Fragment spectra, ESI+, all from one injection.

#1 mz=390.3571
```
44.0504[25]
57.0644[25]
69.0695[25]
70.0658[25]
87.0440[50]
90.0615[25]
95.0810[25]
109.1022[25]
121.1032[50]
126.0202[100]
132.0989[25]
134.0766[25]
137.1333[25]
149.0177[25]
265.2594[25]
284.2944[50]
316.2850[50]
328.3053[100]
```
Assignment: Ion formula probably C22H48NO4+. This ion alone may not settle the call. The spectrum may be mixed. Elutes at 45 s.

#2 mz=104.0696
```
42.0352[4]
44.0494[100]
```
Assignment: C4H10NO2+; most likely C4H9NO2 as [M+H]+. No structure assigned. Elutes at 45 s.
Structure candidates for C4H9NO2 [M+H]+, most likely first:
Dimethylglycine, CN(C)CC(=O)O (16%)
N-Ethylglycine, CCNCC(=O)O (8%)
Methyl L-alaninate, COC(=O)C(C)N (5%)
2-aminobutyric acid, CCC(N)C(=O)O (5%)
3-amino-1-hydroxybutan-2-one, CC(N)C(=O)CO (4%)
other (62%)
Peak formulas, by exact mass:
44.0494 C2H6N+ (loss of C2H4O2)

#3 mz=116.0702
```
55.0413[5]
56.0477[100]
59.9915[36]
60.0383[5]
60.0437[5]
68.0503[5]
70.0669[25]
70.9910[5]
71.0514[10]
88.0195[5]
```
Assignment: Ion formula C5H10NO2+; adduct and structure open. This scan alone may not settle the call. Some main peaks are unassigned, so the spectrum may be mixed. Elutes at 45 s.

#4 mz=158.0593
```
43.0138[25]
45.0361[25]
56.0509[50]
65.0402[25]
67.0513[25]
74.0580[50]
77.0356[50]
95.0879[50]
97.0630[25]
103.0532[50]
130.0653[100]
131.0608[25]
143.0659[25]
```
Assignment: Ion formula probably C10H8NO+. This scan alone may not settle the call. Some main peaks are unassigned, so the spectrum may be mixed. Elutes at 45 s.

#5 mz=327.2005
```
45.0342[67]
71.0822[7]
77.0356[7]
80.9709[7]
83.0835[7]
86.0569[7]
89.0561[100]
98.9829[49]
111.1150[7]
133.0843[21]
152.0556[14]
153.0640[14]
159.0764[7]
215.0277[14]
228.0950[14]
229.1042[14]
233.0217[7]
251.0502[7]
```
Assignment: Ion formula probably C14H31O8+. This scan alone may not settle the call. Some main peaks are unassigned, so the spectrum may be mixed. Elutes at 45 s.

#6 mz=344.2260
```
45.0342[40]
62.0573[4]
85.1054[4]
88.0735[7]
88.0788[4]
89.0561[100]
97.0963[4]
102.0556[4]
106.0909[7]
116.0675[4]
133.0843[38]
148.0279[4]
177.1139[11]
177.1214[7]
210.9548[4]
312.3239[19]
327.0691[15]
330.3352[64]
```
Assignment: Ion formula C14H34NO8+; adduct and structure open. This scan alone may not settle the call. Some main peaks are unassigned, so the spectrum may be mixed. Elutes at 45 s.

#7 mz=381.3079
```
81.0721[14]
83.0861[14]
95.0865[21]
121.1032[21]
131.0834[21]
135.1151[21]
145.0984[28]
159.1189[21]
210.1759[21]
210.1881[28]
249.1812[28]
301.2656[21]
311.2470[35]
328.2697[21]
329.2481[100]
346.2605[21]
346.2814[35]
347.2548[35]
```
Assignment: Fragments with one fitting formula: 95.0865 C7H11+, 83.0861 C6H11+. No confident formula. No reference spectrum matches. Elutes at 45 s.

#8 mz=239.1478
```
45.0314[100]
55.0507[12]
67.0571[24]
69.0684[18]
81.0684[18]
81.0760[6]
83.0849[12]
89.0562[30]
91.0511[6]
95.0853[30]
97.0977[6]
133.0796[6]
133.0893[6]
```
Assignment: Ion formula C10H23O6+; adduct and structure open. This scan alone may not settle the call. Some main peaks are unassigned, so the spectrum may be mixed. Elutes at 46 s.

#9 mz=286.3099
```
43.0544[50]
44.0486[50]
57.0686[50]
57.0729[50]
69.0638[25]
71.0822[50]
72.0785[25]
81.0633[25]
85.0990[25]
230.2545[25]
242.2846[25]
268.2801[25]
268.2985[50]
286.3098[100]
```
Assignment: Ion formula probably C18H40NO+. Elutes at 46 s.

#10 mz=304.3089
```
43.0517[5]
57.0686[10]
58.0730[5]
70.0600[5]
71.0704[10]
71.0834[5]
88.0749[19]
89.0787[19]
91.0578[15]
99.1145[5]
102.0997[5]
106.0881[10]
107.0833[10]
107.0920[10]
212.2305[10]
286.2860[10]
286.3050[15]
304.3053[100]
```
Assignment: Fragments with one fitting formula: 88.0749 C4H10NO+, 57.0686 C4H9+. No confident formula. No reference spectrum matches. Elutes at 46 s.

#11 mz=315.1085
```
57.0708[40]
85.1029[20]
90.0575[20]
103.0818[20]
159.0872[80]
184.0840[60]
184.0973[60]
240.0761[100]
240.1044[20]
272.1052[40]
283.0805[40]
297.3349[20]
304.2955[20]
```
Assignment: Mass differences fit CH4O to 283.0805, HNCO to 272.1052, C2H5NO2 to 240.0761. Fragments with one fitting formula: 57.0708 C4H9+. Ranked ion formulas (unconfirmed): C15H15N4O4+, score 0.25. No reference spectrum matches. The spectrum may be mixed. Elutes at 46 s.

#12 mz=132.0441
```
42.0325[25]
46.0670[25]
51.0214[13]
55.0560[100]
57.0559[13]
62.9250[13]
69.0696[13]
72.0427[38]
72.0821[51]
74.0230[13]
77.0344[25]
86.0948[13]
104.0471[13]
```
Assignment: Ion formula C8H6NO+; adduct and structure open. This ion alone may not settle the call. Some main peaks are unassigned, so the spectrum may be mixed. Elutes at 46 s.

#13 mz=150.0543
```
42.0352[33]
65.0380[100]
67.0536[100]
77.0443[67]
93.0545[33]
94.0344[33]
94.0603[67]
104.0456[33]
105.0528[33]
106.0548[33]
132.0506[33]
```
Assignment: Ion formula C8H8NO2+; adduct and structure open. Elutes at 47 s.

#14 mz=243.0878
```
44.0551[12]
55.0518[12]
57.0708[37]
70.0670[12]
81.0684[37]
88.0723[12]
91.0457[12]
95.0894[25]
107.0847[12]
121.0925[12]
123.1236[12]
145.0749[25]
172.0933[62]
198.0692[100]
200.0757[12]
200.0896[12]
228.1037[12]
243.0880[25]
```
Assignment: Ion formula probably C12H11N4O2+. Some main peaks are unassigned, so the spectrum may be mixed. The spectrum may be mixed. Elutes at 47 s.

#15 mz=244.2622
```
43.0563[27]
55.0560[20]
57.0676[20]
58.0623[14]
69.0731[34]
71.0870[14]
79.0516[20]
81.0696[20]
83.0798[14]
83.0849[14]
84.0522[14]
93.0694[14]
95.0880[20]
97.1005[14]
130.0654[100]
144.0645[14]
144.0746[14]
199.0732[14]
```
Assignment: No confident formula. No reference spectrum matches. Elutes at 47 s.

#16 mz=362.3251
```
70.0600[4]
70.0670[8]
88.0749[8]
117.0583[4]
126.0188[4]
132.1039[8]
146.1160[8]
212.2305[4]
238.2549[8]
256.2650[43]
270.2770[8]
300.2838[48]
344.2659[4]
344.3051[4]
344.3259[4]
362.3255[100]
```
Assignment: Fragments with one fitting formula: 126.0188 C5H4NO3+, 88.0749 C4H10NO+. No confident formula. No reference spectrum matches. Elutes at 47 s.

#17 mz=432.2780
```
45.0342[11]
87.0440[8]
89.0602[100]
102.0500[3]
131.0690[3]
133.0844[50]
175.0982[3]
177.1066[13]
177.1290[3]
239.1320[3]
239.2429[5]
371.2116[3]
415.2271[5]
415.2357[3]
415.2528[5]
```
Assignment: Likely Nonaethylene glycol, OCCOCCOCCOCCOCCOCCOCCOCCOCCO (C18H38O10, [M+NH4]+). Elutes at 47 s.
Structure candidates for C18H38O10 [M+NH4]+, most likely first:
Nonaethylene glycol, OCCOCCOCCOCCOCCOCCOCCOCCOCCO (86%)
other (14%)
Peak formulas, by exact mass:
45.0342 C2H5O+
87.0440 C4H7O2+
89.0602 C4H9O2+
133.0844 C6H13O3+
415.2528 C18H39O10+ (loss of NH3)

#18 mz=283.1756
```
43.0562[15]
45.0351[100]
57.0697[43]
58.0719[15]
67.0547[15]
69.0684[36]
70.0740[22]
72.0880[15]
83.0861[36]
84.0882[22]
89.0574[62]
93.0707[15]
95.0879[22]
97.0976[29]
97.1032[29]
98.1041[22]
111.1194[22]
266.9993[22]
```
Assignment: Ion formula C12H27O7+; adduct and structure open. This scan alone may not settle the call. Some main peaks are unassigned, so the spectrum may be mixed. Elutes at 47 s.

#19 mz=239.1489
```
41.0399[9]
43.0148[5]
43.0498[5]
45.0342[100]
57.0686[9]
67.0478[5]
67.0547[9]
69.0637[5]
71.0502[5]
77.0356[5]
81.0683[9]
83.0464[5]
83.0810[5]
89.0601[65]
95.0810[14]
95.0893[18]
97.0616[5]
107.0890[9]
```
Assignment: Tentatively pentaethylene glycol, OCCOCCOCCOCCOCCO (C10H22O6, [M+H]+). Class: Organooxygen compounds. This scan alone may not settle the call. Elutes at 48 s.
Structure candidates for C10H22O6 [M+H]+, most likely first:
pentaethylene glycol, OCCOCCOCCOCCOCCO (61%)
other (39%)
Peak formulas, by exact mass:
41.0399 C3H5+
45.0342 C2H5O+
57.0686 C4H9+
67.0547 C5H7+
71.0502 C4H7O+
81.0683 C6H9+
89.0601 C4H9O2+

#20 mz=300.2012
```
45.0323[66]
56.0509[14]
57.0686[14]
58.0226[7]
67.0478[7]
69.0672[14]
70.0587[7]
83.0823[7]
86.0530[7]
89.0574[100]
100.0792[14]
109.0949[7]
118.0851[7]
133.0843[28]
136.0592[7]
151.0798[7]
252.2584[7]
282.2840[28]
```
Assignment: Ion formula probably C12H30NO7+. This scan alone may not settle the call. The spectrum may be mixed. Elutes at 48 s.

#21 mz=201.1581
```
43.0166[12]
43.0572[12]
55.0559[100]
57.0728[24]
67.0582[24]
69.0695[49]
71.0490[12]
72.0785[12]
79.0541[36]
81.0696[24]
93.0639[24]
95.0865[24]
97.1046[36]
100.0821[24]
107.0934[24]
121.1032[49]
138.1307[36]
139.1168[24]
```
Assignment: Ion formula probably C10H21N2O2+. This scan alone may not settle the call. Some main peaks are unassigned, so the spectrum may be mixed. Elutes at 49 s.

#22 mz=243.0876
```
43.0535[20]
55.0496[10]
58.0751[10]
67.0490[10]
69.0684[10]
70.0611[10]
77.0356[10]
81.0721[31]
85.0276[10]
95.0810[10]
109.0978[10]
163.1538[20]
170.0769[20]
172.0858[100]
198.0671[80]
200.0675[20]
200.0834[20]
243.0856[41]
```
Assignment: Tentatively lumichrome, Cc1cc2nc3[nH]c(=O)[nH]c(=O)c3nc2cc1C (C12H10N4O2, [M+H]+). Elutes at 49 s.
Structure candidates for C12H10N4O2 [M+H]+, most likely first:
lumichrome, Cc1cc2nc3[nH]c(=O)[nH]c(=O)c3nc2cc1C (67%)
other (33%)
Peak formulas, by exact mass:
85.0276 C4H5O2+
172.0858 C10H10N3+ (loss of C2HNO2)
198.0671 C11H8N3O+ (loss of CH3NO)
200.0834 C11H10N3O+ (loss of HNCO)
243.0856 C12H11N4O2+ precursor

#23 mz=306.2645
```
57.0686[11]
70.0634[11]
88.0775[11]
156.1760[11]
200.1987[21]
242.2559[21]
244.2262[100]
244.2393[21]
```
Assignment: Fragments with one fitting formula: 156.1760 C10H22N+, 57.0686 C4H9+. Ranked ion formulas (unconfirmed): C16H36NO4+, score 0.41. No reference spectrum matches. The spectrum may be mixed. Elutes at 49 s.

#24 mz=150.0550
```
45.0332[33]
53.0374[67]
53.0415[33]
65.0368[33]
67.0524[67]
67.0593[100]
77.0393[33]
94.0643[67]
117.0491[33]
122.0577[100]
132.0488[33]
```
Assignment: Ion formula C8H8NO2+; adduct and structure open. Elutes at 49 s.

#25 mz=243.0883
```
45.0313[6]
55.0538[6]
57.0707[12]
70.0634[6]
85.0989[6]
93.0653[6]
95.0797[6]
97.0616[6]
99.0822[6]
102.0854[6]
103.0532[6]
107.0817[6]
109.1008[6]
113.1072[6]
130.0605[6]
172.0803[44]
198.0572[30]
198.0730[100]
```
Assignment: Ion formula probably C12H11N4O2+. This scan alone may not settle the call. Some main peaks are unassigned, so the spectrum may be mixed. Elutes at 49 s.

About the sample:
Source: Homo sapiens
Instrument: ABI Sciex 6600 TripleTOF
This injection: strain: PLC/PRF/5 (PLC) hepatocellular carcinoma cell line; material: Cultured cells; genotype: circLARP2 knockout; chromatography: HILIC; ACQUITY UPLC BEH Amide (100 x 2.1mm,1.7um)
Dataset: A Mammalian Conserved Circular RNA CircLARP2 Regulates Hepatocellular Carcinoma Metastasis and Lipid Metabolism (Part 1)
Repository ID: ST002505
